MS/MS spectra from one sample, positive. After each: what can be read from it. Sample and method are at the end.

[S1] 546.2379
332.1385:100[C17H20N2O5+•] 185.0784:44[C7H11N3O3+•] 187.0938:40 235.0820:34 157.0815:24 333.1429:14 148.0444:10 102.0365:10 129.0839:10 216.1123:10[C12H14N3O+] 348.1544:10[C17H22N3O5+] 246.1322:10 433.1912:9[C17H29N4O9+] 274.7559:8 110.0531:8 186.0821:8 127.0677:8 136.0649:8 81.0202:8 104.0332:8 344.1809:7[C15H26N3O6+] 115.0720:7
Identity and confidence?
Ion formula probably C22H36N5O11+. This scan alone may not settle the call. It comes off at 90 s.

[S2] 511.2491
127.0699:100 155.0675:66 187.0945:42 357.1730:34[C10H25N6O8+] 325.1429:20 511.2516:18[precursor] 268.1191:16 230.1294:14[C13H16N3O+] 454.2292:13[C20H32N5O7+ (C2H3NO lost)] 164.0915:11[C6H14NO4+] 250.1074:11 425.2044:10 128.0738:10 278.1409:9[C16H16N5+] 171.0628:9 306.1395:9[C10H20N5O6+] 196.1187:8 156.0710:8 455.2223:7[C19H31N6O7+ (C3H4O lost)] 129.0852:7 244.1145:7[C6H18N3O7+] 212.1182:6[C13H14N3+]
Annotation?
C22H35N6O8+; most likely C22H34N6O8 as [M+H]+. No structure assigned. This scan alone may not settle the call. It comes off at 67 s.
Structure candidates for C22H34N6O8 [M+H]+, most likely first: 0.28 CC(NC(=O)C1CCCN1C(=O)CNC(=O)C1CC(O)CN1C(=O)C1CCCN1C(=O)CN)C(=O)O | 0.72 something else

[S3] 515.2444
302.1275:100[C16H18N2O4+•] 186.1114:66 155.0661:45[C3H11N2O5+] 205.0675:33 215.1270:24[C11H19O4+] 127.0706:23 303.1324:19 304.1317:15 187.1161:15 169.0818:15[C4H13N2O5+] 86.0765:14 141.0847:12 110.0538:11 197.1148:10[C7H13N6O+] 139.0778:10 211.0968:10 214.1083:10 244.1214:10 201.0770:9[C10H9N4O+] 237.1196:9[C7H17N4O5+] 302.0898:8 342.1581:8
Annotation?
Ion formula probably C21H35N6O9+. This scan alone may not settle the call. It comes off at 96 s.

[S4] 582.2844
454.2267:100[C15H32N7O9+] 357.1732:37[C10H25N6O8+] 455.2313:33 155.0676:28 497.2147:26[C24H29N6O6+ (CH11NO3 lost)] 187.0922:21 136.0619:20[C5H6N5+] 86.0395:19 265.1048:15[C10H13N6O3+] 171.0645:14[C8H11O4+] 127.0688:14 582.2900:13[precursor] 396.1818:13 229.1094:12 226.1068:11[C11H16NO4+] 339.1668:11 244.1209:11[C14H16N2O2+•] 509.2292:11 188.0992:10 376.1797:10[C9H26N7O9+] 189.0720:10 243.1216:9[C12H19O5+]
What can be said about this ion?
Ion formula probably C25H40N7O9+. This scan alone may not settle the call. It comes off at 87 s.

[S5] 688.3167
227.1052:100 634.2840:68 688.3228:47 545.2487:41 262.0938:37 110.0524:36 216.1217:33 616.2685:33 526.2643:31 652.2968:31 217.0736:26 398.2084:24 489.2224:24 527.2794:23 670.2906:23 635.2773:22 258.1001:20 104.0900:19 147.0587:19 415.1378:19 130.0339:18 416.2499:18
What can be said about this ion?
Neutral losses: 2 H2O to 652.2968, 3 H2O to 634.2840, C6H10O5 to 526.2643. It comes off at 96 s.

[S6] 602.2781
171.0633:100 430.2263:96 147.0610:47 86.0402:44 284.1508:39 256.1555:35 456.2080:33[C19H30N5O8+] 260.1523:31[C15H20N2O2+•] 188.0888:31 431.2235:29 244.1190:26 343.1197:21[C8H19N6O9+] 325.1079:21 243.1276:18 129.0860:17 130.0355:17 428.2132:15 385.2053:15 120.0655:15[C4H10NO3+] 86.0770:13 285.1498:13[C18H21O3+] 600.3408:13
What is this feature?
C24H40N7O11+; most likely C24H39N7O11 as [M+H]+. No structure assigned. Likely class: Carboxylic acids and derivatives. This scan alone may not settle the call. It comes off at 87 s.

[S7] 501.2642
203.0902:100 157.1204:72 185.1149:35[C6H13N6O+] 86.0769:34 283.0844:34 241.0708:24 317.1360:18[C13H21N2O7+] 300.1093:16[C13H18NO7+] 299.1648:13 299.1281:13 212.0921:12 204.0912:12 213.0746:12 158.1212:12 279.1232:12[C15H19O5+] 284.0857:11 216.1101:11 441.1921:8 282.1370:8 87.0355:7 143.1024:7 307.1205:7
Best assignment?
C21H37N6O8+; most likely C21H36N6O8 as [M+H]+. No structure assigned. This scan alone may not settle the call. It comes off at 85 s.

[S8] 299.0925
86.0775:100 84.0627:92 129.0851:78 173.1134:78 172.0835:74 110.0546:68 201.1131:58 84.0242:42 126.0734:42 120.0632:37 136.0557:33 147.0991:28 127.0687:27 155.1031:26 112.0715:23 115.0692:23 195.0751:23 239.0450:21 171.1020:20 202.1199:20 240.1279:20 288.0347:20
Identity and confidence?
Unknown. It comes off at 82 s.

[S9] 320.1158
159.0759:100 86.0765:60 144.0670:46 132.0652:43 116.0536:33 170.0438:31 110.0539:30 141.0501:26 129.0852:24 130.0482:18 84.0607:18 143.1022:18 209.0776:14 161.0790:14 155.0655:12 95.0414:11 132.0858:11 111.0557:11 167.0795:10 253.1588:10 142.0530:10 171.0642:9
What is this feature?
Low-mass fragments fit 132.0652 C5H10NO3+. It comes off at 93 s.

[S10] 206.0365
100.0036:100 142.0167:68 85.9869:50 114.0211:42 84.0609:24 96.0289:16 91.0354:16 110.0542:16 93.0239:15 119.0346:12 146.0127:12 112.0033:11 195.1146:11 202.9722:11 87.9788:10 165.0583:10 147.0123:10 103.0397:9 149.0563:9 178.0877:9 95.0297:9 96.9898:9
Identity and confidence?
No confident match or formula. It comes off at 100 s.

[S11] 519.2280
215.1280:100 259.0824:71 197.1160:59 86.0767:41 102.0365:40 241.0724:34[C12H9N4O2+] 84.0250:33 243.1241:21 130.0328:17 225.1124:17 216.1307:12 148.0453:12 195.0631:11[C8H9N3O3+•] 129.0861:9 129.0493:9 170.1053:8 213.0718:8[C5H13N2O7+] 260.0834:7 242.0731:6 141.0501:6[C2H9N2O5+] 198.1190:6 372.1715:6
Best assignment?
Ion formula probably C21H35N4O11+. This scan alone may not settle the call. It comes off at 98 s.

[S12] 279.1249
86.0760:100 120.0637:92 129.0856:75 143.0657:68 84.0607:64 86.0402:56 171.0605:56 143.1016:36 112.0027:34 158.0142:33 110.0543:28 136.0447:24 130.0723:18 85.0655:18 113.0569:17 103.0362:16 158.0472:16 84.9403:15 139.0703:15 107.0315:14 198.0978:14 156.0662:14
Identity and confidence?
Unassigned. It comes off at 68 s.

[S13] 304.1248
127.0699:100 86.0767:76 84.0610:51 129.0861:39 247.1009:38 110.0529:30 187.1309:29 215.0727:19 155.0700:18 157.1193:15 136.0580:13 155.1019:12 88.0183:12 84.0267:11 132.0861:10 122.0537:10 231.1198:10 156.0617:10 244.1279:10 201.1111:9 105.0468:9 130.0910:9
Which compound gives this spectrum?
Unassigned. It comes off at 73 s.

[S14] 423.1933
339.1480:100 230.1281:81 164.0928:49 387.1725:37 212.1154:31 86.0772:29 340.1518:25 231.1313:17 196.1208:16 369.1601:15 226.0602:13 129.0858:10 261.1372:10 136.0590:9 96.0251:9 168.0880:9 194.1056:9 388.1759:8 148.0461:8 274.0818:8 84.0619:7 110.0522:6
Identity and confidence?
Neutral losses: 2 H2O to 387.1725, 3 H2O to 369.1601. It comes off at 57 s.

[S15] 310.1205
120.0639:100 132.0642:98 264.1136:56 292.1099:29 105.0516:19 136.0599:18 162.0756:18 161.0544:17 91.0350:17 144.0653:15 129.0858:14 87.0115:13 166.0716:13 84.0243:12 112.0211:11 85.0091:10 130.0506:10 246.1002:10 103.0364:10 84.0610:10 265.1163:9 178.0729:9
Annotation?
Neutral losses: H2O to 292.1099. Low-mass fragments fit 144.0653 C6H10NO3+, 130.0506 C5H8NO3+. It comes off at 66 s.

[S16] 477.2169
203.0907:100[C9H15O5+] 231.0869:45 229.1086:44[C12H13N4O+] 140.0554:40[C3H10NO5+] 183.0998:33[C8H13N3O2+•] 102.0362:27 185.0794:24[C7H11N3O3+•] 129.0863:22 118.0697:19 241.0700:18[C11H13O6+] 168.0497:16[C4H10NO6+] 232.0901:15 230.1290:14[C13H16N3O+] 86.0760:14 159.0658:13 201.1119:13[C10H17O4+] 84.0237:13 248.1223:10 259.0858:9[C17H11N2O+] 167.0695:9[C9H11O3+] 171.0610:9[C3H11N2O6+] 227.0562:9
Which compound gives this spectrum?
C19H33N4O10+; most likely C19H32N4O10 as [M+H]+. No structure assigned. This scan alone may not settle the call. It comes off at 82 s.

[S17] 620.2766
259.0822:100 540.0023:91 326.1632:68 231.0861:54[C10H15O6+] 197.1161:51 148.0463:47 241.0715:46 477.9917:34 215.1273:34[C11H19O4+] 86.0766:32 187.1309:29 277.0977:27 102.0358:26 558.0121:23 360.1354:23[C9H22N5O10+] 130.0368:22 393.9641:22 475.9893:20 213.0811:19 455.9893:17 541.0098:15 168.0510:14
What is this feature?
C25H42N5O13+; most likely C25H41N5O13 as [M+H]+. No structure assigned. This scan alone may not settle the call. It comes off at 86 s.

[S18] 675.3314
675.3303:100[precursor] 241.1211:10 546.2880:9[C22H40N7O9+] 658.3083:9 269.1151:8[C13H13N6O+] 102.0347:6[C7H4N+] 310.1206:5 529.2563:5[C17H37N8O11+] 659.3165:5 227.0920:4 528.2698:4 188.0928:4 235.0986:4[C14H11N4+] 130.0327:3 157.0940:3 243.1228:3 483.2576:3 511.2442:3 112.0698:3 259.0819:3 286.1455:3 382.2112:3[C19H30N2O6+•]
Which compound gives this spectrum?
C27H47N8O12+; most likely C27H46N8O12 as [M+H]+. No structure assigned. This scan alone may not settle the call. It comes off at 75 s.
Structure candidates for C27H46N8O12 [M+H]+, most likely first: 0.12 CC(C)CC(NC(=O)C(CCC(=O)O)NC(=O)C(N)CCCN=C(N)N)C(=O)NC(CCC(=O)O)C(=O)NC(CCC(=O)O)C(=O)O | 0.03 CCC(C)C(NC(=O)C(CCC(=O)O)NC(=O)C(N)CCCNC(=N)N)C(=O)NC(CCC(=O)O)C(=O)NC(CCC(=O)O)C(=O)O (in silico) | 0.85 something else

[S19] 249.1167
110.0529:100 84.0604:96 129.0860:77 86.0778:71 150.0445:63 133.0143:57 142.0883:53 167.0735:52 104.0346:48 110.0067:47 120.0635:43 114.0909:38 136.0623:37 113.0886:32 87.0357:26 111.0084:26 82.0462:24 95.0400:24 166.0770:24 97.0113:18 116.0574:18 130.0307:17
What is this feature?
Unassigned. It comes off at 70 s.

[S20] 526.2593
110.0532:100 227.1018:68[C10H15N2O4+] 86.0766:21 526.2571:17[precursor] 209.0912:16[C10H13N2O3+] 391.2046:15[C15H29N5O7+•] 187.0582:12 508.2511:11[C22H34N7O7+ (H2O lost)] 156.0624:8 111.0557:8 437.2089:8 159.0612:6 166.0493:6[C8H8NO3+] 228.1050:6 409.2108:6 102.0370:6 244.1545:6 419.1975:5 138.0490:5 392.2105:5 341.2213:4 293.1456:4[C10H21N4O6+]
Which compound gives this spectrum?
Ion formula probably C22H36N7O8+. This scan alone may not settle the call. It comes off at 84 s.
Structure candidates for C22H35N7O8 [M+H]+, most likely first: 0.13 CC(C)CC(NC(=O)CNC(=O)C(N)CCC(=O)O)C(=O)NC(Cc1cnc[nH]1)C(=O)NC(C)C(=O)O | 0.87 something else

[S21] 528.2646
234.1125:100[C13H16NO3+] 230.1286:60[C13H16N3O+] 248.1397:44[C13H18N3O2+] 359.1687:25 235.1114:24[C17H15O+] 251.1394:23[C13H19N2O3+] 331.1686:22 349.1793:21[C21H23N3O2+•] 301.1577:21 194.1044:21[C8H12N5O+] 110.0521:20 341.2117:20 244.1579:20[C15H20N2O+•] 253.1180:18[C12H17N2O4+] 377.1769:16 212.1152:15 444.2215:14 350.1864:14[C21H24N3O2+] 366.2116:13 166.0453:12[C3H8N3O5+] 111.0266:12 249.1460:9
What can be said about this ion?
C23H38N5O9+; most likely C23H37N5O9 as [M+H]+. No structure assigned. This scan alone may not settle the call. It comes off at 69 s.
Structure candidates for C23H37N5O9 [M+H]+, most likely first: 0.11 CC(C)CC(NCC(=O)C(O)C(O)C(O)CO)C(=O)NC(Cc1cnc[nH]1)C(=O)N1CCCC1C(=O)O (in silico) | 0.89 something else

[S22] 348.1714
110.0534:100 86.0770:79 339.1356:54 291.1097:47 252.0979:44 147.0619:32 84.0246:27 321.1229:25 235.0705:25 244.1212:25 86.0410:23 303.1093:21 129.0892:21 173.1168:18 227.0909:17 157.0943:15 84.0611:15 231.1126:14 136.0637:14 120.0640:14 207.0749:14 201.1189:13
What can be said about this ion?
Unknown. It comes off at 93 s.

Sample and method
Mass spectrometer: maXis
Preparation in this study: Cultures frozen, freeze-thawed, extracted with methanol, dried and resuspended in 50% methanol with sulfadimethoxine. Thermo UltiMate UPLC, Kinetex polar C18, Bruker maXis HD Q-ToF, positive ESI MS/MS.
Sample metadata: run type: medium control; medium: reinforced clostridial medium with bile salts; strain: Prevotella histicola F0411; extract: methanol; method: polar C18 reverse phase, positive ESI, maXis Q-ToF; time: 72 h anaerobic incubation
Dataset: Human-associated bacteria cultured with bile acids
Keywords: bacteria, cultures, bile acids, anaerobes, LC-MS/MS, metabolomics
